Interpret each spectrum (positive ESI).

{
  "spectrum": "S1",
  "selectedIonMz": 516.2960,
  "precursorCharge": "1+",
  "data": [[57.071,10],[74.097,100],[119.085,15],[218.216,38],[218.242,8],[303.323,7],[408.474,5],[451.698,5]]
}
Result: By mass alone: 119.085 C9H11+, 74.097 C4H12N+, 57.071 C4H9+. Formula: undetermined. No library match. Observed at 5.6 min.

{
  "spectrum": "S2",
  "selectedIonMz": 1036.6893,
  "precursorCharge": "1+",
  "data": [[84.045,19,"C4H6NO+"],[86.097,100,"C5H12N+"],[102.055,14,"C4H8NO2+"],[199.180,26,"C11H23N2O+"],[201.124,20,"C9H17N2O3+"],[227.175,25,"C12H23N2O2+"],[303.323,15,"C15H39N6+"],[352.247,16,"C16H30N7O2+"],[370.258,17],[441.270,14]]
}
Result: C53H94N7O13+; most likely C53H93N7O13 as [M+H]+. No structure assigned. (p = 0.96). Observed at 5.4 min.
Ranked candidates for C53H93N7O13 [M+H]+: Surfactin C, CC(C)CCCCCCCCCC1CC(O)=NC(CCC(=O)O)C(O)=NC(CC(C)C)C(O)=NC(CC(C)C)C(O)=NC(C(C)C)C(O)=NC(CC(=O)O)C(O)=NC(CC(C)C)C(O)=NC(CC(C)C)C(=O)O1, p=0.30; CCCCCCCCCCCCC1CC(=O)NC(CCC(=O)O)C(=O)NC(CC(C)C)C(=O)NC(CC(C)C)C(=O)NC(C(C)C)C(=O)NC(CC(=O)O)C(=O)NC(CC(C)C)C(=O)NC(CC(C)C)C(=O)O1, p=0.15; CC(C)CCCCCCCCCCC1OC(=O)C(CC(C)C)NC(=O)C(CC(C)C)NC(=O)C(CC(=O)O)NC(=O)C(C(C)C)NC(=O)C(CC(C)C)NC(=O)C(CC(C)C)NC(=O)C(CCC(=O)O)NC1=O, p=0.07; CCC(C)CCCCCCCCC1CC(O)=NC(CCC(=O)O)C(O)=NC(CC(C)C)C(O)=NC(CC(C)C)C(O)=NC(C(C)C)C(O)=NC(CC(=O)O)C(O)=NC(CC(C)C)C(O)=NC(CC(C)C)C(=O)O1, p=0.06; CCC(C)CCCCCCCCC1CC(=O)NC(CCC(=O)O)C(=O)NC(CC(C)C)C(=O)NC(CC(C)C)C(=O)NC(C(C)C)C(=O)NC(CC(=O)O)C(=O)NC(CC(C)C)C(=O)NC(C(C)CC)C(=O)O1, p=0.05; none of these, p=0.37

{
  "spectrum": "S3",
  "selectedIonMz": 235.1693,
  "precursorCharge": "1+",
  "data": [[57.071,36,"C4H9+"],[58.051,1],[123.044,2,"C7H7O2+"],[179.107,37,"C11H15O2+ loss of C4H8"],[197.773,2],[235.169,100,"C15H23O2+ (precursor)"]]
}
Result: [M+H]+ of C15H22O2, probably 3,5-Ditert-butyl-4-hydroxybenzaldehyde, CC(C)(C)c1cc(C=O)cc(C(C)(C)C)c1O. (p = 0.88). Observed at 5.7 min.
Ranked candidates for C15H22O2 [M+H]+: 3,5-Ditert-butyl-4-hydroxybenzaldehyde, CC(C)(C)c1cc(C=O)cc(C(C)(C)C)c1O, p=0.88; 3,5-Di-tert-butylsalicylaldehyde, CC(C)(C)c1cc(C=O)c(O)c(C(C)(C)C)c1, p=0.06; none of these, p=0.06

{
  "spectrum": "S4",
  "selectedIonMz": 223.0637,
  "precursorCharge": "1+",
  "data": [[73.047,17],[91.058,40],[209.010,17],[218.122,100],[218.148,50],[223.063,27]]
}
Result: Reads as metal adduct ion. A better scan would help confirm this. (p = 0.82). Observed at 5.7 min.

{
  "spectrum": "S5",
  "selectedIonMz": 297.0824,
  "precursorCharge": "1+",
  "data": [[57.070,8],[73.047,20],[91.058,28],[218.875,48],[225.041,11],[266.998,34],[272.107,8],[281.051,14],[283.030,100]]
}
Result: Probably not a sample metabolite as such: iron adduct ion, FeC10H25O4S+. (p = 0.68). Observed at 5.8 min.

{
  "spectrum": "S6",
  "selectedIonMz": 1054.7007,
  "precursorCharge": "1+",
  "data": [[84.045,21,"C4H6NO+"],[86.097,100,"C5H12N+"],[102.055,41,"C4H8NO2+"],[199.181,26,"C11H23N2O+"],[227.175,25,"C12H23N2O2+"],[240.232,22,"C15H30NO+"],[342.265,16],[370.259,63,"C20H36NO5+"],[441.270,15],[483.343,33,"C26H47N2O6+"]]
}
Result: Tentatively CCC(C)CCCCCCCCC(O)CC(=O)NC(CCC(=O)O)C(=O)NC(CC(C)C)C(=O)NC(CC(C)C)C(=O)NC(C(=O)NC(CC(=O)O)C(=O)NC(CC(C)C)C(=O)NC(CC(C)C)C(=O)O)C(C)C or a related isomer (C53H95N7O14, [M+H]+). (p = 0.52). Observed at 6.0 min.
Ranked candidates for C53H95N7O14 [M+H]+: CCC(C)CCCCCCCCC(O)CC(=O)NC(CCC(=O)O)C(=O)NC(CC(C)C)C(=O)NC(CC(C)C)C(=O)NC(C(=O)NC(CC(=O)O)C(=O)NC(CC(C)C)C(=O)NC(CC(C)C)C(=O)O)C(C)C, p=0.19; CC(C)CCCCCCCCCC(O)CC(=O)NC(CCC(=O)O)C(=O)NC(CC(C)C)C(=O)NC(CC(C)C)C(=O)NC(C(=O)NC(CC(=O)O)C(=O)NC(CC(C)C)C(=O)NC(CC(C)C)C(=O)O)C(C)C, p=0.12; Gageostatin B, CCC(C)CC(C)CCCCCC(O)CC(=O)NC(CCC(=O)O)C(=O)NC(CC(C)C)C(=O)NC(CC(C)C)C(=O)NC(C(=O)NC(CC(=O)O)C(=O)NC(CC(C)C)C(=O)NC(CC(C)C)C(=O)O)C(C)C, p=0.05; none of these, p=0.64

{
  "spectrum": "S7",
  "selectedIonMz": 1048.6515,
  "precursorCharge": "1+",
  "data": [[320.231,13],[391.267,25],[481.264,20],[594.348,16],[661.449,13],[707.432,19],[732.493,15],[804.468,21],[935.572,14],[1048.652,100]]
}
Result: Tentatively CC(C)CCCCCCCC(O)CC(=O)NC(CCC(=O)O)C(=O)NC(CC(C)C)C(=O)NC(CC(C)C)C(=O)NC(C(=O)NC(CC(=O)O)C(=O)NC(CC(C)C)C(=O)NC(CC(C)C)C(=O)O)C(C)C or a related isomer (C51H91N7O14, [M+Na]+). (p = 0.54). Observed at 5.9 min.
Ranked candidates for C51H91N7O14 [M+Na]+: CC(C)CCCCCCCC(O)CC(=O)NC(CCC(=O)O)C(=O)NC(CC(C)C)C(=O)NC(CC(C)C)C(=O)NC(C(=O)NC(CC(=O)O)C(=O)NC(CC(C)C)C(=O)NC(CC(C)C)C(=O)O)C(C)C, p=0.54; none of these, p=0.46

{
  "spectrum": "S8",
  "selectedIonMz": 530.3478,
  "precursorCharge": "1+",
  "data": [[85.065,18,"C5H9O+"],[86.097,10],[91.055,9,"C7H7+"],[111.080,9,"C7H11O+"],[133.101,100,"C10H13+"],[149.096,25,"C10H13O+"],[171.101,27,"C9H15O3+"],[189.112,22,"C9H17O4+"],[218.262,54],[303.323,11]]
}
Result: C31H48NO6+; most likely C31H44O6 as [M+NH4]+. No structure assigned. (p = 0.84). Observed at 6.0 min.

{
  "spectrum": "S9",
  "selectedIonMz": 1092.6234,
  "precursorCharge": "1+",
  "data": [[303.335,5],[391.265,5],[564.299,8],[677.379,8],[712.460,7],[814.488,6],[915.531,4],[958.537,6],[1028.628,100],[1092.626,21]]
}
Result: C52H91N7NaO14S+; most likely C52H91N7O14S as [M+Na]+. No structure assigned. Another ion of the same compound would help confirm this. (p = 0.74). Observed at 5.9 min.

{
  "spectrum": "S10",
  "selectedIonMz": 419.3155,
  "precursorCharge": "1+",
  "data": [[51.911,3],[57.071,61,"C4H9+"],[71.086,100,"C5H11+"],[85.102,54,"C6H13+"],[149.023,80,"C8H5O3+"],[220.926,19],[250.164,4],[303.334,5],[316.271,4],[380.997,4]]
}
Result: C26H43O4+; most likely C26H42O4 as [M+H]+. No structure assigned. (p = 0.96). Observed at 5.6 min.
Ranked candidates for C26H42O4 [M+H]+: Diisononyl phthalate, CC(C)CCCCCCOC(=O)c1ccccc1C(=O)OCCCCCCC(C)C, p=0.30; Bis(3,5,5-trimethylhexyl) phthalate, CC(CCOC(=O)c1ccccc1C(=O)OCCC(C)CC(C)(C)C)CC(C)(C)C, p=0.05; bis(2,4-dimethylheptyl) benzene-1,2-dicarboxylate, CCCC(C)CC(C)COC(=O)c1ccccc1C(=O)OCC(C)CC(C)CCC, p=0.03; none of these, p=0.62

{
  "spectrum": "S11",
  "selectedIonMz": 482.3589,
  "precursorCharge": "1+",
  "data": [[70.066,32,"C4H8N+"],[84.045,12,"C4H6NO+"],[97.077,3],[102.055,24,"C4H8NO2+"],[115.087,100,"C5H11N2O+"],[224.280,2],[226.119,2]]
}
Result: Best ion formula, uncertain: C26H48N3O5+. Likely class: Carboxylic acids and derivatives. (p = 0.81). Observed at 5.7 min.

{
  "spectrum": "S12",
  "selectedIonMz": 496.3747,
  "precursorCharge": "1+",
  "data": [[70.066,30,"C4H8N+"],[84.045,11,"C4H6NO+"],[97.077,2],[102.055,23,"C4H8NO2+"],[115.087,100,"C5H11N2O+"]]
}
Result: Best ion formula, uncertain: C27H50N3O5+. (p = 0.62). Observed at 5.9 min.

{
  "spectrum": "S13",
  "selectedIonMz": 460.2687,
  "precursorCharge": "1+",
  "data": [[69.034,6,"C4H5O+"],[78.057,6],[107.086,8,"C8H11+"],[119.086,100,"C9H11+"],[135.081,33,"C9H11O+"]]
}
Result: Ion formula C26H38NO6+; adduct and structure open. A better scan would help confirm this. (p = 0.91). Observed at 5.4 min.

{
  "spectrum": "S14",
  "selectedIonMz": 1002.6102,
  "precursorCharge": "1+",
  "data": [[218.204,37,"C16H26+•"],[303.329,8],[320.233,8,"C18H30N3O2+"],[365.250,9,"C25H33O2+"],[391.268,17],[481.266,7],[686.442,10],[707.425,9],[889.521,9,"C46H73N4O13+"],[1002.609,100,"C49H85N7NaO13+ (precursor)"]]
}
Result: Tentatively CC(C)CCCCCCCCCC1CC(=O)NC(CCC(=O)O)C(=O)NC(CC(C)C)C(=O)NC(CC(C)C)C(=O)NC(=O)NC(CC(=O)O)C(=O)NC(CC(C)C)C(=O)NC(CC(C)C)C(=O)O1 or a related isomer (C49H85N7O13, [M+Na]+). (p = 0.50). Observed at 6.0 min.
Ranked candidates for C49H85N7O13 [M+Na]+: CC(C)CCCCCCC1CC(=O)NC(CCC(=O)O)C(=O)NC(CC(C)C)C(=O)NC(CC(C)C)C(=O)NC(C(C)C)C(=O)NC(CC(=O)O)C(=O)NC(CC(C)C)C(=O)NC(C(C)C)C(=O)O1, p=0.11; CC(C)CCCCCCCCCC1CC(=O)NC(CCC(=O)O)C(=O)NC(CC(C)C)C(=O)NC(CC(C)C)C(=O)NC(=O)NC(CC(=O)O)C(=O)NC(CC(C)C)C(=O)NC(CC(C)C)C(=O)O1, p=0.04; none of these, p=0.85

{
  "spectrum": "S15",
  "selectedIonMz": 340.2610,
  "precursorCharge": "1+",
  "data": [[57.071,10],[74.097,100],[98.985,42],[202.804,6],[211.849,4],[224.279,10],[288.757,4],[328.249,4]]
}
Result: By mass alone: 74.097 C4H12N+, 57.071 C4H9+. Formula: undetermined. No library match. Observed at 5.6 min.

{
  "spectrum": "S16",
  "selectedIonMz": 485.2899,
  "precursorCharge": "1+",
  "data": [[91.055,21,"C7H7+ benzyl/tropylium"],[104.063,2],[105.071,5,"C8H9+"],[133.101,100,"C10H13+"],[185.898,2],[218.106,20],[270.257,2],[303.342,3],[318.756,2]]
}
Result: [M+H]+ of C29H40O6, probably CCCc1ccc(C2OC(C(O)CO)C3OC(c4ccc(CCC)cc4)OC(CCC)C3O2)cc1. (p = 0.85). Observed at 6.0 min.
Ranked candidates for C29H40O6 [M+H]+: CCCc1ccc(C2OC(C(O)CO)C3OC(c4ccc(CCC)cc4)OC(CCC)C3O2)cc1, p=0.85; none of these, p=0.15

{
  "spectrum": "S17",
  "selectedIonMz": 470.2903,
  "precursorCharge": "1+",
  "data": [[57.070,11,"C4H9+"],[74.097,100,"C4H12N+"],[119.086,14,"C9H11+"],[209.192,5],[303.312,7]]
}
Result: Best ion formula, uncertain: C28H40NO5+. A better scan would help confirm this. (p = 0.72). Observed at 5.8 min.

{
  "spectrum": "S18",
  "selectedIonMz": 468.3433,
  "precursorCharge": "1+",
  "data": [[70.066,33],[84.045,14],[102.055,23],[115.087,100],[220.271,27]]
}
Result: Tentative formulas, best first: C25H46N3O5+ (82% of fragment height). The first would be C25H45N3O5 as [M+H]+. Assuming C25H46N3O5+: assigned ions: 115.087 C5H11N2O+, 102.055 C4H8NO2+, 84.045 C4H6NO+, 70.066 C4H8N+. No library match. Observed at 5.6 min.

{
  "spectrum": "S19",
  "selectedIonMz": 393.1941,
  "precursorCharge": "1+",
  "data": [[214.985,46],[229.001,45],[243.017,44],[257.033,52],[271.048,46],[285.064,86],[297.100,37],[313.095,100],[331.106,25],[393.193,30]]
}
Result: Probably not a sample metabolite as such: iron adduct ion, FeC17H37O6+. (p = 0.64). Observed at 5.5 min.

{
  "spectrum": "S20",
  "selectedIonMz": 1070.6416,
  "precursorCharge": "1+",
  "data": [[84.045,51,"C4H6NO+"],[86.097,100,"C5H12N+"],[102.055,32,"C4H8NO2+"],[169.133,37,"C9H17N2O+"],[217.754,36],[233.132,52,"C10H21N2O2S+"],[261.127,40],[352.249,35],[360.195,32],[499.282,29]]
}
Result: C52H92N7O14S+; most likely C52H91N7O14S as [M+H]+. No structure assigned. A better scan would help confirm this. (p = 0.74). Observed at 6.0 min.

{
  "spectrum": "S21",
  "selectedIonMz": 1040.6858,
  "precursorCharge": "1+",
  "data": [[84.045,16,"C4H6NO+"],[86.097,100,"C5H12N+"],[102.055,36,"C4H8NO2+"],[199.180,30,"C11H23N2O+"],[226.216,22,"C14H28NO+"],[227.175,25,"C12H23N2O2+"],[328.249,18,"C18H34NO4+"],[356.243,67],[441.272,17],[469.327,38,"C25H45N2O6+"]]
}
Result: Tentatively CCCCCCCCCCCC(O)CC(=O)NC(CCC(=O)O)C(=O)NC(CC(C)C)C(=O)NC(CC(C)C)C(=O)NC(C(=O)NC(CC(=O)O)C(=O)NC(CC(C)C)C(=O)NC(CC(C)C)C(=O)O)C(C)C or a related isomer (C52H93N7O14, [M+H]+). (p = 0.51). Observed at 6.0 min.
Ranked candidates for C52H93N7O14 [M+H]+: CC(C)CCCCCCCCC(O)CC(=O)NC(CCC(=O)O)C(=O)NC(CC(C)C)C(=O)NC(CC(C)C)C(=O)NC(C(=O)NC(CC(=O)O)C(=O)NC(CC(C)C)C(=O)NC(CC(C)C)C(=O)O)C(C)C, p=0.14; Gageostatin A, CCC(C)CCCCCCCC(O)CC(=O)NC(CCC(=O)O)C(=O)NC(CC(C)C)C(=O)NC(CC(C)C)C(=O)NC(C(=O)NC(CC(=O)O)C(=O)NC(CC(C)C)C(=O)NC(CC(C)C)C(=O)O)C(C)C, p=0.08; CCCCCCCCCCCC(O)CC(=O)NC(CCC(=O)O)C(=O)NC(CC(C)C)C(=O)NC(CC(C)C)C(=O)NC(C(=O)NC(CC(=O)O)C(=O)NC(CC(C)C)C(=O)NC(CC(C)C)C(=O)O)C(C)C, p=0.07; none of these, p=0.71

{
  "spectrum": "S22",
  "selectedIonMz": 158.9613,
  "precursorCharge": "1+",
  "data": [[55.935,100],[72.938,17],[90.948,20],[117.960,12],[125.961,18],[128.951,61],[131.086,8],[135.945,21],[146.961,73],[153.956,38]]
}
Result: Reads as inorganic or metal-containing ion. (p = 0.80). Observed at 5.5 min.

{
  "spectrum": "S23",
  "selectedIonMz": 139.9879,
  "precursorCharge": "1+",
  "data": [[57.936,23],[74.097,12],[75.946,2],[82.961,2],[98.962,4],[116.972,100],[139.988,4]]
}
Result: Reads as inorganic or metal-containing ion. A better scan would help confirm this. (p = 0.78). Observed at 5.7 min.

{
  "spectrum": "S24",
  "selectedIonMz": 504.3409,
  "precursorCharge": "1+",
  "data": [[136.036,4],[137.069,58,"C5H10N2NaO+"],[158.132,3],[303.329,5],[366.972,3],[486.328,4],[504.341,100,"C26H47N3NaO5+ (precursor)"]]
}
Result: C26H47N3NaO5+; most likely C26H47N3O5 as [M+Na]+. No structure assigned. Another ion of the same compound would help confirm this. (p = 0.76). Observed at 5.8 min.

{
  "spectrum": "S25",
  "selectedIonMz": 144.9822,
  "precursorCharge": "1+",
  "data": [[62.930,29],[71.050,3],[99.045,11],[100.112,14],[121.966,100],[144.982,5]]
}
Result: Reads as inorganic or metal-containing ion. (p = 0.80). Observed at 5.9 min.

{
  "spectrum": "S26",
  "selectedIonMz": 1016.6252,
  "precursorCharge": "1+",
  "data": [[320.230,16],[391.268,24],[481.263,16],[594.347,10],[629.425,10],[700.464,12],[707.431,9],[772.449,9],[903.540,9,"C44H76N6NaO12+"],[1016.625,100,"C50H87N7NaO13+ (precursor)"]]
}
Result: Tentatively Lipopeptide NO, CC(C)CCCCCCC1CC(=O)NC(CCC(=O)O)C(=O)NC(CC(C)C)C(=O)NC(CC(C)C)C(=O)NC(C(C)C)C(=O)NC(CC(=O)O)C(=O)NC(CC(C)C)C(=O)NC(CC(C)C)C(=O)O1 or a related isomer (C50H87N7O13, [M+Na]+). (p = 0.53). Observed at 6.0 min.
Ranked candidates for C50H87N7O13 [M+Na]+: Lipopeptide NO, CC(C)CCCCCCC1CC(=O)NC(CCC(=O)O)C(=O)NC(CC(C)C)C(=O)NC(CC(C)C)C(=O)NC(C(C)C)C(=O)NC(CC(=O)O)C(=O)NC(CC(C)C)C(=O)NC(CC(C)C)C(=O)O1, p=0.16; CCCCCCCCCC1CC(=O)NC(CCC(=O)O)C(=O)NC(CC(C)C)C(=O)NC(CC(C)C)C(=O)NC(C(C)C)C(=O)NC(CC(=O)O)C(=O)NC(CC(C)C)C(=O)NC(CC(C)C)C(=O)O1, p=0.09; CCC(C)C1NC(=O)C(CC(C)C)NC(=O)C(CC(=O)O)NC(=O)C(C(C)C)NC(=O)C(CC(C)C)NC(=O)C(CC(C)C)NC(=O)C(CCC(=O)O)NC(=O)CC(CCCCCCC(C)C)OC1=O (in silico), p=0.03; none of these, p=0.72

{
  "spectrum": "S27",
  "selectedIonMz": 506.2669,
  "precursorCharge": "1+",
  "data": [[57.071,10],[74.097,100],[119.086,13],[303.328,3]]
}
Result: Tentative formulas, best first: C27H41NO6P+ (80% of fragment height). The first would be C27H40NO6P as [M+H]+. Assuming C27H41NO6P+: fragments: 119.086 C9H11+, 74.097 C4H12N+, 57.071 C4H9+. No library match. Observed at 5.8 min.

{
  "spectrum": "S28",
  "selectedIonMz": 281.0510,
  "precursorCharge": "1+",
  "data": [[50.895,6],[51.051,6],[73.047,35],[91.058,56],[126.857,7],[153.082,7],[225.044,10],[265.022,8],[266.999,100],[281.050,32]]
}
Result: Reads as siloxane background ion. (p = 0.95). Observed at 5.6 min.

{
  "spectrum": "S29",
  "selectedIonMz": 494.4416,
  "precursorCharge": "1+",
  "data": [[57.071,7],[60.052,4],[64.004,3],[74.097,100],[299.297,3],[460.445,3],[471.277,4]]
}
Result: By mass alone: 74.097 C4H12N+, 57.071 C4H9+. Formula: undetermined. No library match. Observed at 6.0 min.

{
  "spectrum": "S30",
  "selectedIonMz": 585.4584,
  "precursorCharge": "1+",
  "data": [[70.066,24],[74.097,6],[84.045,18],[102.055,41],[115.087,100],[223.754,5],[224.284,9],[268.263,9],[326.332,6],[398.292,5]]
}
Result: By mass alone: 115.087 C5H11N2O+, 102.055 C4H8NO2+, 84.045 C4H6NO+, 74.097 C4H12N+, 70.066 C4H8N+. Tentative formulas, best first: C31H61N4O6+ (82% of fragment height). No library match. Observed at 5.6 min.

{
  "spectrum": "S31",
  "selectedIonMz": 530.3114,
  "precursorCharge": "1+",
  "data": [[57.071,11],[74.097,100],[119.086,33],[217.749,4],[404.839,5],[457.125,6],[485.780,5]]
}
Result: By mass alone: 119.086 C9H11+, 74.097 C4H12N+. Tentative formulas, best first: C30H44NO7+ (57% of fragment height). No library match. Observed at 5.6 min.

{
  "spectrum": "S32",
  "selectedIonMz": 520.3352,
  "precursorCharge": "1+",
  "data": [[137.069,32,"C5H10N2NaO+"],[218.793,12],[303.338,2],[308.122,6,"C12H19N3NaO5+"],[378.261,3],[406.255,5,"C21H37NNaO5+"],[520.335,100,"C26H47N3NaO6+ (precursor)"]]
}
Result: C26H47N3NaO6+; most likely C26H47N3O6 as [M+Na]+. No structure assigned. (p = 0.72). Observed at 5.5 min.

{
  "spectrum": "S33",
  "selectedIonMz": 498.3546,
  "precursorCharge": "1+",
  "data": [[70.066,30,"C4H8N+"],[84.045,21,"C4H6NO+"],[102.055,39,"C4H8NO2+"],[115.087,100,"C5H11N2O+"],[218.039,2],[226.119,3],[254.248,7,"C16H32NO+"],[356.278,2]]
}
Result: Best ion formula, uncertain: C26H48N3O6+. (p = 0.82). Observed at 5.5 min.

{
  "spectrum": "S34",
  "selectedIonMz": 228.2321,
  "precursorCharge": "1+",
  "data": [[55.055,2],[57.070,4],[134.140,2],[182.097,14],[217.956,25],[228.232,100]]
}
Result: Best ion formula, uncertain: C14H30NO+. A better scan would help confirm this. Observed at 5.4 min.

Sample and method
Organisms in the study include: Botrytis cinerea, Bacillus subtilis
Mass spectrometer: Q Exactive HF
Method: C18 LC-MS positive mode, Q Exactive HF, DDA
Data set: Botrytis-Bacillus - Interaction
Keywords: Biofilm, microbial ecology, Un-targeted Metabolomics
